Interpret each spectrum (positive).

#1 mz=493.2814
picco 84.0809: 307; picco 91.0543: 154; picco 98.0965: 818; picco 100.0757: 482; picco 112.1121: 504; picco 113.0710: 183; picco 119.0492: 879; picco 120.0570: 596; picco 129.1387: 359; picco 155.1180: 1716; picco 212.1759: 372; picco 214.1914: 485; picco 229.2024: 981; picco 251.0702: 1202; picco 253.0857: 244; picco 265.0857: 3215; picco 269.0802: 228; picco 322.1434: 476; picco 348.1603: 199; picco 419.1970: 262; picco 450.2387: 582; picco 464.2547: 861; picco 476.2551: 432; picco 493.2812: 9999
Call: [M+H]+ of C28H36N4O4; a weak lead is O=C1C2c3cc(ccc3OC2c2ccc(O)cc2)C2CC(O)=NCCCN1CCCCNCCCN2 or something close to it. Likely class: 2-arylbenzofuran flavonoids. Estimated probability 0.52. It comes off at 177 s.
Peaks:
  84.0809 C5H10N+
  91.0543 C7H7+
  98.0965 C6H12N+
  100.0757 C5H10NO+
  112.1121 C7H14N+
  113.0710 C5H9N2O+
  119.0492 C8H7O+
  120.0570 C8H8O+•
  129.1387 C7H17N2+
  155.1180 C8H15N2O+
  212.1759 C11H22N3O+
  214.1914 C11H24N3O+
  229.2024 C11H25N4O+
  251.0702 C16H11O3+
  253.0857 C16H13O3+
  265.0857 C17H13O3+
  269.0802 C16H13O4+
  322.1434 C20H20NO3+
  348.1603 C22H22NO3+
  419.1970 C25H27N2O4+ loss of C3H10N2
  450.2387 C26H32N3O4+ loss of C2H5N
  464.2547 C27H34N3O4+ loss of CH3N
  476.2551 C28H34N3O4+ loss of NH3
  493.2812 C28H37N4O4+ precursor
Structure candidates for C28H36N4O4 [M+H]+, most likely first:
  0.35 O=C1C2c3cc(ccc3OC2c2ccc(O)cc2)C2CC(O)=NCCCN1CCCCNCCCN2
  0.12 O=C1CC2NCCCNCCCCN(CCCN1)C(=O)C=Cc1ccc(O)c(c1)Oc1ccc2cc1
  0.11 O=C1CC2NCCCNCCCCN(CCCN1)C(=O)C1c3c(cccc32)OC1c1ccc(O)cc1
  0.06 O=C1CC2NCCCCNCCCN(CCCN1)C(=O)C1c3cc2ccc3OC1c1ccc(O)cc1
  0.36 other

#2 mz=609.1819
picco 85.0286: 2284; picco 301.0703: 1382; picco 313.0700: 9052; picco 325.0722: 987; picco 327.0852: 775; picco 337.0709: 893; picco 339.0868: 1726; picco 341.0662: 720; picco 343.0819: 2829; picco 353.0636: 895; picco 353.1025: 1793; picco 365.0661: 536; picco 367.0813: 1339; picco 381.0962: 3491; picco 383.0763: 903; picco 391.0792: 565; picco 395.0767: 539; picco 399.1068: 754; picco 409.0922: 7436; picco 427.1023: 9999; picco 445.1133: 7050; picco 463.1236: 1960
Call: [M+H]+ of C28H32O15; a weak lead is COc1cc2oc(-c3ccc(O)c(O)c3)cc(=O)c2c(O)c1C1OC(CO)C(O)C(O)C1OC1OC(C)C(O)C(O)C1O or something close to it. Estimated probability 0.51. It comes off at 187 s.
Peaks:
  85.0286 C4H5O2+
  301.0703 C16H13O6+
  313.0700 C17H13O6+
  325.0722 C18H13O6+
  327.0852 C18H15O6+
  337.0709 C19H13O6+
  339.0868 C19H15O6+
  341.0662 C18H13O7+
  343.0819 C18H15O7+
  353.1025 C20H17O6+
  367.0813 C20H15O7+
  381.0962 C21H17O7+
  383.0763 C20H15O8+
  399.1068 C21H19O8+
  427.1023 C22H19O9+
  445.1133 C22H21O10+
  463.1236 C22H23O11+

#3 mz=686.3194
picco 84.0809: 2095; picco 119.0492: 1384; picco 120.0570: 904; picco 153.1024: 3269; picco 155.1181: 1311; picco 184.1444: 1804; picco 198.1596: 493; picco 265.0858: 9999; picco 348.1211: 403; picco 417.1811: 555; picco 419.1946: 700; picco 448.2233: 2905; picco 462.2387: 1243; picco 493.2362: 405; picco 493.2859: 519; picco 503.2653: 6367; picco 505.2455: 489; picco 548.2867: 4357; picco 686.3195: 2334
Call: By mass alone: 155.1181 C8H15N2O+, 153.1024 C8H13N2O+, 84.0809 C5H10N+. Often a marker: 84.0809 (lysine or pipecolate immonium); isomers are possible. It comes off at 172 s.

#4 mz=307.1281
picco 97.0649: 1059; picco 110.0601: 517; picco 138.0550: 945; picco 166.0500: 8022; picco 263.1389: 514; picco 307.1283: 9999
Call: Formula candidates: C15H19N2O5+ (score 0.63, explains 100%). The first would be C15H18N2O5 as [M+H]+. Assuming C15H19N2O5+: fragments: 263.1389 C14H19N2O3+, 166.0500 C8H8NO3+, 138.0550 C7H8NO2+, 110.0601 C6H8NO+, 97.0649 C6H9O+. It comes off at 178 s.

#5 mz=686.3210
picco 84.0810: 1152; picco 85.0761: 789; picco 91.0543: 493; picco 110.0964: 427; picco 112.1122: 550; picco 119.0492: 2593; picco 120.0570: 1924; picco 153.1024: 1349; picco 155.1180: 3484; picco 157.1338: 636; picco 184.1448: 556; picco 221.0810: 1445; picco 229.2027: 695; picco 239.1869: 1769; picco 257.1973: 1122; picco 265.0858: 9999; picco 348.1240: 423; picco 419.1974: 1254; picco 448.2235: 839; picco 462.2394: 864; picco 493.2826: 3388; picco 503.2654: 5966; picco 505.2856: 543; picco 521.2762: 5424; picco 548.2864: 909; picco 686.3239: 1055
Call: By mass alone: 157.1338 C8H17N2O+, 155.1180 C8H15N2O+, 153.1024 C8H13N2O+, 112.1122 C7H14N+, 85.0761 C4H9N2+, 84.0810 C5H10N+. It comes off at 182 s.

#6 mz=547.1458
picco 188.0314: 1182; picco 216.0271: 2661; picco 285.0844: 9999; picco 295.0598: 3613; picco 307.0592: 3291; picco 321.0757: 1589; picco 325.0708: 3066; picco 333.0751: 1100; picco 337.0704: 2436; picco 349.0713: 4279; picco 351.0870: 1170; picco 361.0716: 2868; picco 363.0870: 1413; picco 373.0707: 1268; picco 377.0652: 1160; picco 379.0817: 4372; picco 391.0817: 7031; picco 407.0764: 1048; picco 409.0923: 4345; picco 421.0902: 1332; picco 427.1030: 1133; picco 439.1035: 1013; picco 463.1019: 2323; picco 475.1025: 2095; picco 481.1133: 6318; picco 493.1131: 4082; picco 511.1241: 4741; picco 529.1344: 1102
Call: Composition C26H27O13+; not identified further. Likely class: Flavonoids. Estimated probability 1.00. It comes off at 182 s.
Peaks:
  188.0314 C7H8O6+•
  216.0271 C8H8O7+•
  295.0598 C17H11O5+
  307.0592 C18H11O5+
  321.0757 C19H13O5+
  325.0708 C18H13O6+
  333.0751 C20H13O5+
  337.0704 C19H13O6+
  349.0713 C20H13O6+
  351.0870 C20H15O6+
  363.0870 C21H15O6+
  379.0817 C21H15O7+
  409.0923 C22H17O8+
  421.0902 C23H17O8+
  427.1030 C22H19O9+
  439.1035 C23H19O9+
  463.1019 C25H19O9+ loss of CH8O4
  475.1025 C26H19O9+ loss of H8O4
  481.1133 C25H21O10+ loss of CH6O3
  493.1131 C26H21O10+ loss of 3 H2O
  511.1241 C26H23O11+ loss of 2 H2O
  529.1344 C26H25O12+ loss of H2O

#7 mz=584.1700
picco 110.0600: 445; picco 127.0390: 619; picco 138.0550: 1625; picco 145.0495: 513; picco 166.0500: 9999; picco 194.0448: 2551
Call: Ion formula probably C24H30N3O14+. Estimated probability 0.50. It comes off at 169 s.
Peaks:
  110.0600 C6H8NO+
  127.0390 C6H7O3+
  138.0550 C7H8NO2+
  145.0495 C6H9O4+
  166.0500 C8H8NO3+
  194.0448 C9H8NO4+

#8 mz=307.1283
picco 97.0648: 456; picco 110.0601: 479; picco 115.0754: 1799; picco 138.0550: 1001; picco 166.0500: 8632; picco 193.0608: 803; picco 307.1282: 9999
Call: Formula candidates: C15H19N2O5+ (score 0.79, explains 100%). The first would be C15H18N2O5 as [M+H]+. Assuming C15H19N2O5+: assigned ions: 193.0608 C9H9N2O3+, 166.0500 C8H8NO3+, 138.0550 C7H8NO2+, 115.0754 C6H11O2+, 110.0601 C6H8NO+, 97.0648 C6H9O+. It comes off at 184 s.

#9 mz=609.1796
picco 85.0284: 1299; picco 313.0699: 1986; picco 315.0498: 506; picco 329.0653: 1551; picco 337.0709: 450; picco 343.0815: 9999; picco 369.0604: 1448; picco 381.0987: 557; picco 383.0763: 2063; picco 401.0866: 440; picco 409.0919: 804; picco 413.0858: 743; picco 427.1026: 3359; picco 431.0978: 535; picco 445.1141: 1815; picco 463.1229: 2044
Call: [M+H]+ of C28H32O15; a weak lead is COc1cc(-c2cc(=O)c3c(O)c(C4OC(CO)C(O)C(O)C4OC4OC(C)C(O)C(O)C4O)c(O)cc3o2)ccc1O or something close to it. Likely class: Flavonoids. Estimated probability 0.51. It comes off at 174 s.
Peaks:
  85.0284 C4H5O2+
  313.0699 C17H13O6+
  315.0498 C16H11O7+
  329.0653 C17H13O7+
  337.0709 C19H13O6+
  343.0815 C18H15O7+
  369.0604 C19H13O8+
  381.0987 C21H17O7+
  383.0763 C20H15O8+
  401.0866 C20H17O9+
  413.0858 C21H17O9+
  427.1026 C22H19O9+
  431.0978 C21H19O10+
  445.1141 C22H21O10+
  463.1229 C22H23O11+

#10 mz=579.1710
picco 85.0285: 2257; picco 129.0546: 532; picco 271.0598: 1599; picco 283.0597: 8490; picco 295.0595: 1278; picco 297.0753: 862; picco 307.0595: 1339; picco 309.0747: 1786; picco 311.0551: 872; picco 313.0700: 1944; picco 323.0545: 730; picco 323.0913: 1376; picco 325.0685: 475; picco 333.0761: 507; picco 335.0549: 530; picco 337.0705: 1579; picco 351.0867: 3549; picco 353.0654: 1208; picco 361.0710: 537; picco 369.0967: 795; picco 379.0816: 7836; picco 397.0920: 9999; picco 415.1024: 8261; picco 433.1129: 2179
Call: [M+H]+ of C27H30O14; a weak lead is isovitexin 2''-O-rhamnoside, CC1OC(OC2C(c3c(O)cc4oc(-c5ccc(O)cc5)cc(=O)c4c3O)OC(CO)C(O)C2O)C(O)C(O)C1O or something close to it. Estimated probability 0.69. It comes off at 177 s.
Peaks:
  85.0285 C4H5O2+
  129.0546 C6H9O3+
  271.0598 C15H11O5+
  283.0597 C16H11O5+
  295.0595 C17H11O5+
  297.0753 C17H13O5+
  307.0595 C18H11O5+
  309.0747 C18H13O5+
  311.0551 C17H11O6+
  313.0700 C17H13O6+
  323.0545 C18H11O6+
  323.0913 C19H15O5+
  337.0705 C19H13O6+
  351.0867 C20H15O6+
  353.0654 C19H13O7+
  369.0967 C20H17O7+
  397.0920 C21H17O8+
  415.1024 C21H19O9+
  433.1129 C21H21O10+

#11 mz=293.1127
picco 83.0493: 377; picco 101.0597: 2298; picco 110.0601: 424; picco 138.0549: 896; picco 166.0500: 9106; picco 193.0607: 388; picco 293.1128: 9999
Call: Formula candidates: C14H17N2O5+ (score 0.85, explains 100%). The first would be C14H16N2O5 as [M+H]+. Assuming C14H17N2O5+: fragments: 193.0607 C9H9N2O3+, 166.0500 C8H8NO3+, 138.0549 C7H8NO2+, 110.0601 C6H8NO+, 101.0597 C5H9O2+, 83.0493 C5H7O+. It comes off at 170 s.

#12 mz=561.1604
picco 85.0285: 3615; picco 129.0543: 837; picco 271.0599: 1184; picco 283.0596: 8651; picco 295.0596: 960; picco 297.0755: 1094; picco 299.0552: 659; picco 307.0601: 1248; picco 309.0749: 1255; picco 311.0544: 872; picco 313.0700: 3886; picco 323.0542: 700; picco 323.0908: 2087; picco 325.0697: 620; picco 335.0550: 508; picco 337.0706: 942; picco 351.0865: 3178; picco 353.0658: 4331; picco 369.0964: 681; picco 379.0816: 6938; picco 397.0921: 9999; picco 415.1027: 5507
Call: Likely cassiaoccidentalin A, CC1OC(c2c(O)cc3oc(-c4ccc(O)cc4)cc(=O)c3c2O)C(OC2OC(C)C(O)C(O)C2O)C(=O)C1O or a close isomer (C27H28O13, [M+H]+). Likely class: Flavonoids. Estimated probability 0.85. It comes off at 180 s.
Peaks:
  85.0285 C4H5O2+
  129.0543 C6H9O3+
  271.0599 C15H11O5+
  283.0596 C16H11O5+
  295.0596 C17H11O5+
  297.0755 C17H13O5+
  299.0552 C16H11O6+
  307.0601 C18H11O5+
  309.0749 C18H13O5+
  311.0544 C17H11O6+
  313.0700 C17H13O6+
  323.0542 C18H11O6+
  323.0908 C19H15O5+
  325.0697 C18H13O6+
  335.0550 C19H11O6+
  337.0706 C19H13O6+
  351.0865 C20H15O6+
  353.0658 C19H13O7+
  369.0964 C20H17O7+
  379.0816 C21H15O7+
  397.0921 C21H17O8+
  415.1027 C21H19O9+

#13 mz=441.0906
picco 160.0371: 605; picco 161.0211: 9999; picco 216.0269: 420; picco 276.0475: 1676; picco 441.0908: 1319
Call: Formula candidates: C14H22N2O12P+ (score 0.21, explains 95%). It comes off at 183 s.

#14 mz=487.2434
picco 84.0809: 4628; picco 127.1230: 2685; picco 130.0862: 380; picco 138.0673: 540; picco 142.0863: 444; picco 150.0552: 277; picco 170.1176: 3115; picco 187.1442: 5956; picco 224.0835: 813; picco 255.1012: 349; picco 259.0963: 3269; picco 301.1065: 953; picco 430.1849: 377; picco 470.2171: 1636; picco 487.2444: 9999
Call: Ion formula probably C26H35N2O7+. Estimated probability 0.58. It comes off at 169 s.
Peaks:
  84.0809 C5H10N+
  127.1230 C7H15N2+
  130.0862 C6H12NO2+
  142.0863 C7H12NO2+
  150.0552 C8H8NO2+
  170.1176 C9H16NO2+
  187.1442 C9H19N2O2+
  224.0835 C15H12O2+•
  255.1012 C16H15O3+
  259.0963 C15H15O4+
  301.1065 C17H17O5+
  430.1849 C23H28NO7+ loss of C3H7N
  470.2171 C26H32NO7+ loss of NH3
  487.2444 C26H35N2O7+ precursor

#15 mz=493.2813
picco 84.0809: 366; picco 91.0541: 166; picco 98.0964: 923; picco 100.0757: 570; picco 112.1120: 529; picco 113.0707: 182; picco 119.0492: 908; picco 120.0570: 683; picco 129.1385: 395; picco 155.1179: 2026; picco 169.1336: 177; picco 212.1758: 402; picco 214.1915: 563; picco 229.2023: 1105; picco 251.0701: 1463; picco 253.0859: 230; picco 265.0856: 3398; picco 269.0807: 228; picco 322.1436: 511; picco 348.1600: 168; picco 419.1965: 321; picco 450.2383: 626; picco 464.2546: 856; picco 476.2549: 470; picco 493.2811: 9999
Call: [M+H]+ of C28H36N4O4; a weak lead is O=C1C2c3cc(ccc3OC2c2ccc(O)cc2)C2CC(O)=NCCCN1CCCCNCCCN2 or something close to it. Likely class: 2-arylbenzofuran flavonoids. Estimated probability 0.52. It comes off at 183 s.
Peaks:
  84.0809 C5H10N+
  91.0541 C7H7+
  98.0964 C6H12N+
  100.0757 C5H10NO+
  112.1120 C7H14N+
  113.0707 C5H9N2O+
  119.0492 C8H7O+
  120.0570 C8H8O+•
  129.1385 C7H17N2+
  155.1179 C8H15N2O+
  169.1336 C9H17N2O+
  212.1758 C11H22N3O+
  214.1915 C11H24N3O+
  229.2023 C11H25N4O+
  251.0701 C16H11O3+
  253.0859 C16H13O3+
  265.0856 C17H13O3+
  269.0807 C16H13O4+
  322.1436 C20H20NO3+
  348.1600 C22H22NO3+
  419.1965 C25H27N2O4+ loss of C3H10N2
  450.2383 C26H32N3O4+ loss of C2H5N
  464.2546 C27H34N3O4+ loss of CH3N
  476.2549 C28H34N3O4+ loss of NH3
  493.2811 C28H37N4O4+ precursor
Structure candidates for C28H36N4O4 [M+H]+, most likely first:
  0.35 O=C1C2c3cc(ccc3OC2c2ccc(O)cc2)C2CC(O)=NCCCN1CCCCNCCCN2
  0.12 O=C1CC2NCCCNCCCCN(CCCN1)C(=O)C=Cc1ccc(O)c(c1)Oc1ccc2cc1
  0.11 O=C1CC2NCCCNCCCCN(CCCN1)C(=O)C1c3c(cccc32)OC1c1ccc(O)cc1
  0.06 O=C1CC2NCCCCNCCCN(CCCN1)C(=O)C1c3cc2ccc3OC1c1ccc(O)cc1
  0.36 other

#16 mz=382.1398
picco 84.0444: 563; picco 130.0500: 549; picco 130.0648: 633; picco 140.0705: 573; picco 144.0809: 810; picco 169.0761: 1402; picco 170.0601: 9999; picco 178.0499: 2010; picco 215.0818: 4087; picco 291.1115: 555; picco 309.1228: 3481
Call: Likely formula C20H19N3O5 ([M+H]+, ion C20H20N3O5+). Estimated probability 0.75. It comes off at 181 s.
Peaks:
  84.0444 C4H6NO+
  130.0500 C5H8NO3+
  130.0648 C9H8N+
  140.0705 C7H10NO2+
  144.0809 C10H10N+
  169.0761 C11H9N2+
  170.0601 C11H8NO+
  178.0499 C9H8NO3+
  215.0818 C12H11N2O2+
  291.1115 C18H15N2O2+ loss of C2H5NO3
  309.1228 C18H17N2O3+ loss of C2H3NO2

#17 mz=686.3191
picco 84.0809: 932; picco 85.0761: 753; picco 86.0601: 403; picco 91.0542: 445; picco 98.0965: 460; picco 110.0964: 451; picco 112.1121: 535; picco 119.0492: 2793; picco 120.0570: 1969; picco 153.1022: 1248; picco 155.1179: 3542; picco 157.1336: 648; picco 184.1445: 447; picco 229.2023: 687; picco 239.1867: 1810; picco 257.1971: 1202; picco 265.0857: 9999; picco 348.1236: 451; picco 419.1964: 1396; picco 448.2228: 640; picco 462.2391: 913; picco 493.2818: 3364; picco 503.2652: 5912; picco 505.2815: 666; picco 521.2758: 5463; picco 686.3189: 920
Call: By mass alone: 157.1336 C8H17N2O+, 155.1179 C8H15N2O+, 153.1022 C8H13N2O+, 112.1121 C7H14N+, 85.0761 C4H9N2+, 84.0809 C5H10N+. Formula candidates: C38H48N5O3S2+ (score 0.17, explains 100%). It comes off at 188 s.

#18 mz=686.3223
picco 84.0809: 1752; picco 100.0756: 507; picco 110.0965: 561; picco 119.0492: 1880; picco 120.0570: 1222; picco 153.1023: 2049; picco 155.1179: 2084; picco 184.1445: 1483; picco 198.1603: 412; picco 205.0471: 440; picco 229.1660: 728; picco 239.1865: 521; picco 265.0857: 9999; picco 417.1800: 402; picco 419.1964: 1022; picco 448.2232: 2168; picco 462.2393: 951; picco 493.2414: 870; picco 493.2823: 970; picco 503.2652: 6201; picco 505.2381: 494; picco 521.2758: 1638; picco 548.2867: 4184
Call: Formula candidates: C42H44N3O6+ (score 0.51, explains 94%); C34H48N5O8S+ (score 0.08, explains 100%). The first would be C42H43N3O6 as [M+H]+. Assuming C42H44N3O6+: fragments: 505.2381 C34H33O4+, 462.2393 C27H32N3O4+, 448.2232 C26H30N3O4+, 419.1964 C25H27N2O4+, 417.1800 C25H25N2O4+, 265.0857 C17H13O3+, 198.1603 C10H20N3O+, 184.1445 C9H18N3O+, 155.1179 C8H15N2O+, 153.1023 C8H13N2O+, 119.0492 C8H7O+, 110.0965 C7H12N+, 100.0756 C5H10NO+, 84.0809 C5H10N+. It comes off at 176 s.

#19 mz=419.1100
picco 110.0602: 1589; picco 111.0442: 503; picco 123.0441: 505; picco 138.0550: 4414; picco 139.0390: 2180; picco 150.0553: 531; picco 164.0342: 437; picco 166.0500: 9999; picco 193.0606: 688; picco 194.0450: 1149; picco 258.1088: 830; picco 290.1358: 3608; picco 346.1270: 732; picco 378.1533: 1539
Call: By mass alone: 139.0390 C7H7O3+, 138.0550 C7H8NO2+, 123.0441 C7H7O2+, 111.0442 C6H7O2+, 110.0602 C6H8NO+. Formula candidates: C16H23N2O9S+ (score 0.09, explains 94%). It comes off at 179 s.

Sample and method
Organism: Zea mays, Bacillus subtilis
MS platform: Q-Exactive
Preparation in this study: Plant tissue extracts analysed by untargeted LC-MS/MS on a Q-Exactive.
Material: sprout
Time: time point T4
Project: Corn Time Laps II
